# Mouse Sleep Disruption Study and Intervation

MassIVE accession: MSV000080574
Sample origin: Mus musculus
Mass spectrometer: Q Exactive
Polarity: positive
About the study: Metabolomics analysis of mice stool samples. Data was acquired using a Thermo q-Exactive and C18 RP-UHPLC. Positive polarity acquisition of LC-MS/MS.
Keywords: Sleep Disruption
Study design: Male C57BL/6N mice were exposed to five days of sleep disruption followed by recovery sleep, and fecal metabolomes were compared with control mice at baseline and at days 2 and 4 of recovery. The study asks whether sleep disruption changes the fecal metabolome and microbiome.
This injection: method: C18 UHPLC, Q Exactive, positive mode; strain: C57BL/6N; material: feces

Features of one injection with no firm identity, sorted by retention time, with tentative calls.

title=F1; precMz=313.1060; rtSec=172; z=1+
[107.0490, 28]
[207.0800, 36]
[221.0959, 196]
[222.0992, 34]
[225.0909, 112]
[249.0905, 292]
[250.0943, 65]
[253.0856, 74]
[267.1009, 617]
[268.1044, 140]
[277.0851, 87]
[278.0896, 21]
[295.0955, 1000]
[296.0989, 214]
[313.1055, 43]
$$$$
Ion C18H17O5+, likely [M+H]+ of C18H16O5; structure open.
Annotated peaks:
221.0959 C16H13O+
225.0909 C15H13O2+
249.0905 C17H13O2+
253.0856 C16H13O3+
267.1009 C17H15O3+
277.0851 C18H13O3+
295.0955 C18H15O4+
313.1055 precursor

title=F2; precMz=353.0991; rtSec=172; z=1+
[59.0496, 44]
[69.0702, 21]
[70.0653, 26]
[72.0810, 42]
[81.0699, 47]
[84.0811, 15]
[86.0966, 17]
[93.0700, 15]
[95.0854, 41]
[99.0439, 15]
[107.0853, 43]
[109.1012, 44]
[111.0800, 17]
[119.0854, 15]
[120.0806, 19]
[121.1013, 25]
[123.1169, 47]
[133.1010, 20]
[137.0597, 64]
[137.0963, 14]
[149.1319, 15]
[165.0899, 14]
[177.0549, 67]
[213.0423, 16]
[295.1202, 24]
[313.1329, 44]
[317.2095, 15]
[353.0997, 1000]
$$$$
The ion at 177.0549 would be the monomer if this is a proton-bound dimer. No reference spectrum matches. Formula candidates: C15H17N2O8+ 0.11; C16H21N2O3S2+ 0.10. By mass alone: 149.1319 C11H17+, 133.1010 C10H13+, 123.1169 C9H15+, 121.1013 C9H13+, 120.0806 C8H10N+, 119.0854 C9H11+, 109.1012 C8H13+, 107.0853 C8H11+, 95.0854 C7H11+, 93.0700 C7H9+, 86.0966 C5H12N+, 84.0811 C5H10N+, 81.0699 C6H9+, 72.0810 C4H10N+, 70.0653 C4H8N+, 69.0702 C5H9+, 59.0496 C3H7O+.

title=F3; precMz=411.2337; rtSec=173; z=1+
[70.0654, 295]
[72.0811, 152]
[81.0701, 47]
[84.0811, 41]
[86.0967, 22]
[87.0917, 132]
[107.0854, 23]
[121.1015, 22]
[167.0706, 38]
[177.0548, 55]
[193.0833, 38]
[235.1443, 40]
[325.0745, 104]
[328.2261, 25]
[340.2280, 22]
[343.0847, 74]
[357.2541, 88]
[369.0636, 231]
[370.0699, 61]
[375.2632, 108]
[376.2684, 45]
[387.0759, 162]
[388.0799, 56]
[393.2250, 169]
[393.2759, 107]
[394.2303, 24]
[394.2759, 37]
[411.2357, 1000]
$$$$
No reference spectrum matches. No confident formula. Neutral losses: H2O to 393.2250. By mass alone: 121.1015 C9H13+, 107.0854 C8H11+, 87.0917 C4H11N2+, 86.0967 C5H12N+, 84.0811 C5H10N+, 81.0701 C6H9+, 72.0811 C4H10N+, 70.0654 C4H8N+.

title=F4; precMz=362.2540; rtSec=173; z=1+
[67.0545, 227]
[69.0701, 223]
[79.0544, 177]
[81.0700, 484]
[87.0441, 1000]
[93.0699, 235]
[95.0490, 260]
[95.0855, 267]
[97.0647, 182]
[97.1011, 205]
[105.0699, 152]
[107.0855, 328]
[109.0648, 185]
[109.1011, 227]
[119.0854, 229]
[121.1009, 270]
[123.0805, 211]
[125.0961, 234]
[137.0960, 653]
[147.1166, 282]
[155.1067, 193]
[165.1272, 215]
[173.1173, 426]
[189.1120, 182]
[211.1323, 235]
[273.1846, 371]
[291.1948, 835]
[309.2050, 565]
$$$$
Tentatively delta14-9-PhytoF, CCC(O)C=CC(O)C1CC(O)C(CCCCCCCC(=O)O)O1 or a related isomer (C18H32O6, [M+NH4]+).
Annotated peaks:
67.0545 C5H7+
69.0701 C5H9+
79.0544 C6H7+
81.0700 C6H9+
87.0441 C4H7O2+
93.0699 C7H9+
95.0490 C6H7O+
95.0855 C7H11+
97.0647 C6H9O+
97.1011 C7H13+
105.0699 C8H9+
107.0855 C8H11+
109.0648 C7H9O+
109.1011 C8H13+
119.0854 C9H11+
121.1009 C9H13+
123.0805 C8H11O+
125.0961 C8H13O+
137.0960 C9H13O+
147.1166 C11H15+
155.1067 C9H15O2+
165.1272 C11H17O+
173.1173 C9H17O3+
189.1120 C9H17O4+
273.1846 C18H25O2+
291.1948 C18H27O3+
309.2050 C18H29O4+
Chance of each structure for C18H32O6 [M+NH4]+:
delta14-10-PhytoF, CCC(O)C=CC1OC(C(O)CCCCCCCC(=O)O)CC1O (0.13)
delta14-9-PhytoF, CCC(O)C=CC(O)C1CC(O)C(CCCCCCCC(=O)O)O1 (0.09)
delta10-13-PhytoF, CCC1OC(C(O)C=CC(O)CCCCCCCC(=O)O)CC1O (0.04)
FA 18:2+4O, CCC(O)C1CC(O)C(C=CC(O)CCCCCCCC(=O)O)O1 (0.04)
other (0.70)

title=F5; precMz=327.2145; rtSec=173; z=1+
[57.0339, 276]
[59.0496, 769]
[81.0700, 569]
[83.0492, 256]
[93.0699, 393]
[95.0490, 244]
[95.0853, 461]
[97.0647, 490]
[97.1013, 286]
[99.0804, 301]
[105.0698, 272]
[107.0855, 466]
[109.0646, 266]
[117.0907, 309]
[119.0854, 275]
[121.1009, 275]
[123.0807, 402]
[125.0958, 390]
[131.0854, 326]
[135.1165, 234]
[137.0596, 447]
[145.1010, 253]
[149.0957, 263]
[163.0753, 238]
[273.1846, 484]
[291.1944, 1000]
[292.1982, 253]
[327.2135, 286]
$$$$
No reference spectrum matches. No confident formula. Neutral losses: 2 H2O to 291.1944, 3 H2O to 273.1846. By mass alone: 145.1010 C11H13+, 135.1165 C10H15+, 131.0854 C10H11+, 123.0807 C8H11O+, 121.1009 C9H13+, 119.0854 C9H11+, 107.0855 C8H11+, 105.0698 C8H9+, 97.1013 C7H13+, 95.0853 C7H11+, 93.0699 C7H9+, 81.0700 C6H9+, 59.0496 C3H7O+, 57.0339 C3H5O+.

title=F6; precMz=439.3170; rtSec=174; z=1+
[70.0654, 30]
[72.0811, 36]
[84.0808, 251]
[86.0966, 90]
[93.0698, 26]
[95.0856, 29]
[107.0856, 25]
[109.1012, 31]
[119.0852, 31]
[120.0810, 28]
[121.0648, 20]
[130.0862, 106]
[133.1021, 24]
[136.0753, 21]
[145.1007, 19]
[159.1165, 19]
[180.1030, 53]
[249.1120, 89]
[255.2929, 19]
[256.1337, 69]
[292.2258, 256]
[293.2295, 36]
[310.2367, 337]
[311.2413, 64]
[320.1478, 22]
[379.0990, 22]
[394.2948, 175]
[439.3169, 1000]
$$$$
Best ion formula, uncertain: C24H43N2O5+. This scan alone may not settle the call.
Annotated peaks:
70.0654 C4H8N+
72.0811 C4H10N+
84.0808 C5H10N+
86.0966 C5H12N+
93.0698 C7H9+
95.0856 C7H11+
107.0856 C8H11+
109.1012 C8H13+
119.0852 C9H11+
120.0810 C8H10N+
121.0648 C8H9O+
130.0862 C6H12NO2+
133.1021 C10H13+
136.0753 C8H10NO+
145.1007 C11H13+
159.1165 C12H15+
180.1030 C10H14NO2+
292.2258 C18H30NO2+
310.2367 C18H32NO3+
394.2948 C23H40NO4+
439.3169 precursor

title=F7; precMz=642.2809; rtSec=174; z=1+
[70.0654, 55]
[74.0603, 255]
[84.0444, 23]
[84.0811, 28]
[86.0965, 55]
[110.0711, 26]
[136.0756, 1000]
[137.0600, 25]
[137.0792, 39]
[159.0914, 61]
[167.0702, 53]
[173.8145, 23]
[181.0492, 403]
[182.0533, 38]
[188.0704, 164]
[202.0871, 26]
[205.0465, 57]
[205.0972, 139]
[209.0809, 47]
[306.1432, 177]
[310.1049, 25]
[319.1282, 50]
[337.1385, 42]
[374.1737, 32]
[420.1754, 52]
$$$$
Ion C28H44N5O10S+, likely [M+H]+ of C28H43N5O10S; structure open. Class: Polypeptides. This scan alone may not settle the call.
Annotated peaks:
70.0654 C4H8N+
74.0603 C3H8NO+
86.0965 C5H12N+
136.0756 C8H10NO+
159.0914 C10H11N2+
167.0702 C9H11O3+
181.0492 C9H9O4+
188.0704 C11H10NO2+
205.0465 C6H9N2O6+
205.0972 C11H13N2O2+

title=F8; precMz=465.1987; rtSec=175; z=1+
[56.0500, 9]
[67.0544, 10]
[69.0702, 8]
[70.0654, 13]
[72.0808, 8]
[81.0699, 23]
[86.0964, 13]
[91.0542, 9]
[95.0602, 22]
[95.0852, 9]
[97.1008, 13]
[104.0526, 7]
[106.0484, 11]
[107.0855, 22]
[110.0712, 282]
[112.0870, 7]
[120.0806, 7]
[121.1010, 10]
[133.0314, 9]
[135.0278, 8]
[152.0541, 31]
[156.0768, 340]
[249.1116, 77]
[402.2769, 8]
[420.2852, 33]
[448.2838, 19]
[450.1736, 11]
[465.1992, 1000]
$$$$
Ion C24H30N2NaO6+, likely [M+Na]+ of C24H30N2O6; structure open. This ion alone may not settle the call.
Annotated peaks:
81.0699 C6H9+
95.0602 C5H7N2+
107.0855 C8H11+
152.0541 C4H10NO5+
249.1116 C14H17O4+
465.1992 precursor

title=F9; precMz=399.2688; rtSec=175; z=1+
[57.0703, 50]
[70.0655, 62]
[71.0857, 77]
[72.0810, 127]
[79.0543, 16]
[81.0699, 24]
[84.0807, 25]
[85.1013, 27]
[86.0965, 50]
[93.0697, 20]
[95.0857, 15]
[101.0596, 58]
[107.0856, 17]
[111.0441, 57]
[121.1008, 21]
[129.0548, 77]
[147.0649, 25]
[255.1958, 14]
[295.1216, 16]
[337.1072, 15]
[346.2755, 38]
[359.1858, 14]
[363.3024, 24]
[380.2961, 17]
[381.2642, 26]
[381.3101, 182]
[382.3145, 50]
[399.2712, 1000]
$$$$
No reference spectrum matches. No confident formula. By mass alone: 121.1008 C9H13+, 107.0856 C8H11+, 95.0857 C7H11+, 93.0697 C7H9+, 86.0965 C5H12N+, 85.1013 C6H13+, 84.0807 C5H10N+, 81.0699 C6H9+, 79.0543 C6H7+, 72.0810 C4H10N+, 71.0857 C5H11+, 70.0655 C4H8N+, 57.0703 C4H9+.

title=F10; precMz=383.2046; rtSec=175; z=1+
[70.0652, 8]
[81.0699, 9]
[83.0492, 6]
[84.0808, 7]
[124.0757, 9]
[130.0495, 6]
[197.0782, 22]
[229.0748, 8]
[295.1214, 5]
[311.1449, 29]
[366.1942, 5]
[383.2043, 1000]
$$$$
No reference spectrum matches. No confident formula. By mass alone: 130.0495 C5H8NO3+, 84.0808 C5H10N+, 81.0699 C6H9+, 70.0652 C4H8N+.

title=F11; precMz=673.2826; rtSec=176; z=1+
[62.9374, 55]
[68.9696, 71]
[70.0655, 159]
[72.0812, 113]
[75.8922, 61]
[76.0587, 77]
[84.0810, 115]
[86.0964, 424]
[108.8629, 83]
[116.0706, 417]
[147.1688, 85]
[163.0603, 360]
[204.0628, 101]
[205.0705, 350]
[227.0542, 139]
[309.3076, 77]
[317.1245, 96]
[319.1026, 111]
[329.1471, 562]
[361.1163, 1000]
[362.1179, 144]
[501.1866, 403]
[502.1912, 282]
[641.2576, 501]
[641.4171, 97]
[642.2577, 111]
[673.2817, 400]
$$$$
Ion C34H42N4NaO9+, likely [M+Na]+ of C34H42N4O9; structure open.
Annotated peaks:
70.0655 C4H8N+
72.0812 C4H10N+
84.0810 C5H10N+
86.0964 C5H12N+
116.0706 C5H10NO2+
204.0628 C9H11NNaO3+
641.2576 C33H38N4NaO8+
673.2817 precursor

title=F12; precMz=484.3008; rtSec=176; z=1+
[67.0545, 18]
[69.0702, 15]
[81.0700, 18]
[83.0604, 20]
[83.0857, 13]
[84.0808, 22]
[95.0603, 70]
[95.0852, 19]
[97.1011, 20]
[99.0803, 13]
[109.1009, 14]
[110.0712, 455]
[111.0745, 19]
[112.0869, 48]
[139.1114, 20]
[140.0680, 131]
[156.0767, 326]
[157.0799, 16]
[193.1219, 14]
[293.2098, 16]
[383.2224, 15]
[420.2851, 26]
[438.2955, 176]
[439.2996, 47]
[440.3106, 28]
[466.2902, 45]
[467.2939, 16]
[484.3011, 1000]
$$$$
Ion C24H42N3O7+, likely [M+H]+ of C24H41N3O7; structure open. Class: Carboxylic acids and derivatives. This scan alone may not settle the call.
Annotated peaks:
81.0700 C6H9+
83.0604 C4H7N2+
84.0808 C5H10N+
95.0603 C5H7N2+
95.0852 C7H11+
97.1011 C7H13+
110.0712 C5H8N3+
112.0869 C5H10N3+
139.1114 C9H15O+
156.0767 C6H10N3O2+
420.2851 C23H38N3O4+
438.2955 C23H40N3O5+
440.3106 C23H42N3O5+
466.2902 C24H40N3O6+
484.3011 precursor

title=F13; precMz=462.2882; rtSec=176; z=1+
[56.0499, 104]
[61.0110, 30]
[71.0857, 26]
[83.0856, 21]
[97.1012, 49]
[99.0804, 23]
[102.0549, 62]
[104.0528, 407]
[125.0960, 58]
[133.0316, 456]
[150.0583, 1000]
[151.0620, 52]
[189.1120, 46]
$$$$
Best ion formula, uncertain: C23H44NO6S+.
Annotated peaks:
56.0499 C3H6N+
97.1012 C7H13+
102.0549 C4H8NO2+
104.0528 C4H10NS+
125.0960 C8H13O+
133.0316 C5H9O2S+
150.0583 C5H12NO2S+
189.1120 C9H17O4+

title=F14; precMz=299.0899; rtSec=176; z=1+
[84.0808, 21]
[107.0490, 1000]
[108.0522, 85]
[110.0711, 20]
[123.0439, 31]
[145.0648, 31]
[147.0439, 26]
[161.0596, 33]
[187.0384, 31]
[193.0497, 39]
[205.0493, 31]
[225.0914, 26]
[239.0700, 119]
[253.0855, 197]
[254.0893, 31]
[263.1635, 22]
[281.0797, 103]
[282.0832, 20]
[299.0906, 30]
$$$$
Ion C17H15O5+, likely [M+H]+ of C17H14O5; structure open.
Annotated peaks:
107.0490 C7H7O+
239.0700 C15H11O3+
253.0855 C16H13O3+
281.0797 C17H13O4+
299.0906 precursor
Chance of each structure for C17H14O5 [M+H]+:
O=C1C=C(c2ccc(O)cc2O)C(Cc2ccc(O)cc2)O1 (0.50)
Eutypoid D, O=C1OCC(Cc2ccc(O)cc2)=C1c1cc(O)cc(O)c1 (0.04)
O=C(O)C=C1c2ccc(O)cc2OC1Cc1ccc(O)cc1 (0.04)
other (0.42)

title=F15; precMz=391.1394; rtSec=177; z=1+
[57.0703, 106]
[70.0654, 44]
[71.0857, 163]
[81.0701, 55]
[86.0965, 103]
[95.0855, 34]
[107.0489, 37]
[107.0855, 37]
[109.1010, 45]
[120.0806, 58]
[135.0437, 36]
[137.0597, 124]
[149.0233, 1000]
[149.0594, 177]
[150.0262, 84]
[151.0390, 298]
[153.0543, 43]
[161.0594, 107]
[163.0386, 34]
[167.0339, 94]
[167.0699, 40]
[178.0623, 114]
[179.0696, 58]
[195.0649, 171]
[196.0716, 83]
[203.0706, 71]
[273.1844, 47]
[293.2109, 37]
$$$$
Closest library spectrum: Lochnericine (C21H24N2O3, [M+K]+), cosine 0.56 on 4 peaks; too weak to name it. Formula candidates: C21H19N4O4+ 0.22. By mass alone: 120.0806 C8H10N+, 86.0965 C5H12N+, 81.0701 C6H9+, 71.0857 C5H11+, 57.0703 C4H9+.

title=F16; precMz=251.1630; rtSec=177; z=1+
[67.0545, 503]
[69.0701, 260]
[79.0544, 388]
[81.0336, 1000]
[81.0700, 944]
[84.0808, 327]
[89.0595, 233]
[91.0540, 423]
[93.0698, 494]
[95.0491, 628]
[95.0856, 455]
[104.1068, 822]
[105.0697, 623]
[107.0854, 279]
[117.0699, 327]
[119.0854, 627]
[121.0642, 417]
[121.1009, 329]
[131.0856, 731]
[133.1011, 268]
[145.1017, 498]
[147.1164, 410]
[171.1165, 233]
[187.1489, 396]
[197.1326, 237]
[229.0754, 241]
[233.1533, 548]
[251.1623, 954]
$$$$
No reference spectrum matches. No confident formula. Neutral losses: H2O to 233.1533, 3 H2O to 197.1326. By mass alone: 147.1164 C11H15+, 145.1017 C11H13+, 133.1011 C10H13+, 131.0856 C10H11+, 121.1009 C9H13+, 119.0854 C9H11+, 117.0699 C9H9+, 107.0854 C8H11+, 105.0697 C8H9+, 104.1068 C5H14NO+, 95.0856 C7H11+, 93.0698 C7H9+, 91.0540 C7H7+, 89.0595 C4H9O2+, 84.0808 C5H10N+, 81.0700 C6H9+, 79.0544 C6H7+, 69.0701 C5H9+, 67.0545 C5H7+.

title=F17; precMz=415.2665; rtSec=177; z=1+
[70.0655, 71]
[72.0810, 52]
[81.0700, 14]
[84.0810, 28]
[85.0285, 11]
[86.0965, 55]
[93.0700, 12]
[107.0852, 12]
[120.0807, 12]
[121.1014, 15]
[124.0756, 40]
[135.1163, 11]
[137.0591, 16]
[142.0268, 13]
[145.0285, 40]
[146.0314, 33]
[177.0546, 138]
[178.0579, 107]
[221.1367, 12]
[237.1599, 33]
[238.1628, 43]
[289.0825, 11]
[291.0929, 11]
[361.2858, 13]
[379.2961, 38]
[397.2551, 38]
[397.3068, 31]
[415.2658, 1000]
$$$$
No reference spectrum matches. No confident formula. Neutral losses: H2O to 397.2551. By mass alone: 135.1163 C10H15+, 121.1014 C9H13+, 120.0807 C8H10N+, 107.0852 C8H11+, 93.0700 C7H9+, 86.0965 C5H12N+, 85.0285 C4H5O2+, 84.0810 C5H10N+, 81.0700 C6H9+, 72.0810 C4H10N+, 70.0655 C4H8N+.

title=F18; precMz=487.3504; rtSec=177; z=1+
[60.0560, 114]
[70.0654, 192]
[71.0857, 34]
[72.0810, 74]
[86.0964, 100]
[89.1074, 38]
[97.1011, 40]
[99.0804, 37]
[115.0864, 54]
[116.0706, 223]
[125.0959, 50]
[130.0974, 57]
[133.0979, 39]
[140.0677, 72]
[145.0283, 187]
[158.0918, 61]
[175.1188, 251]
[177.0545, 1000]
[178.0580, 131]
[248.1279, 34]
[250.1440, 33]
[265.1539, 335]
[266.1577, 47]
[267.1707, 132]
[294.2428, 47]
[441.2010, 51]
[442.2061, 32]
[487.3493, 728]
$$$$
Tentatively 1,3-diaminopropane-CA, CC(CCC(=O)NCCCN)C1CCC2C3C(O)CC4CC(O)CCC4(C)C3CC(O)C12C or a related isomer (C27H48N2O4, [M+Na]+). This ion alone may not settle the call.
Annotated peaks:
70.0654 C4H8N+
72.0810 C4H10N+
86.0964 C5H12N+
115.0864 C5H11N2O+
116.0706 C5H10NO2+
125.0959 C8H13O+
140.0677 C5H11NNaO2+
145.0283 C9H5O2+
177.0545 C10H9O3+
294.2428 C18H32NO2+
487.3493 precursor

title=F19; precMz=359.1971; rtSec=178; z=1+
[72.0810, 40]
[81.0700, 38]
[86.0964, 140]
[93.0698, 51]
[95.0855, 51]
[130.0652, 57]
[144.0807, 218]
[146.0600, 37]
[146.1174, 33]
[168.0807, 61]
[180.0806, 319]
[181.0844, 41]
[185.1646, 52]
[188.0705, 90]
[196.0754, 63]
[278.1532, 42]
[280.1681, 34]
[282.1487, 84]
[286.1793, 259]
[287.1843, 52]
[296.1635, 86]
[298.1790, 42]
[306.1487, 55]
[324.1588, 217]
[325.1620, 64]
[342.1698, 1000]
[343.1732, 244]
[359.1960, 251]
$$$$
Ion C20H27N2O4+, likely [M+H]+ of C20H26N2O4; structure open.
Annotated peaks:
86.0964 C5H12N+
93.0698 C7H9+
95.0855 C7H11+
130.0652 C9H8N+
144.0807 C10H10N+
168.0807 C12H10N+
180.0806 C13H10N+
185.1646 C10H21N2O+
188.0705 C11H10NO2+
196.0754 C13H10NO+
278.1532 C19H20NO+
282.1487 C18H20NO2+
286.1793 C18H24NO2+
296.1635 C19H22NO2+
298.1790 C19H24NO2+
306.1487 C20H20NO2+
324.1588 C20H22NO3+
342.1698 C20H24NO4+
359.1960 precursor
Chance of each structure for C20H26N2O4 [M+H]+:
O=C(O)CCCCCCCC1NC(C(=O)O)Cc2c1[nH]c1ccccc21 (in silico) (0.17)
other (0.83)
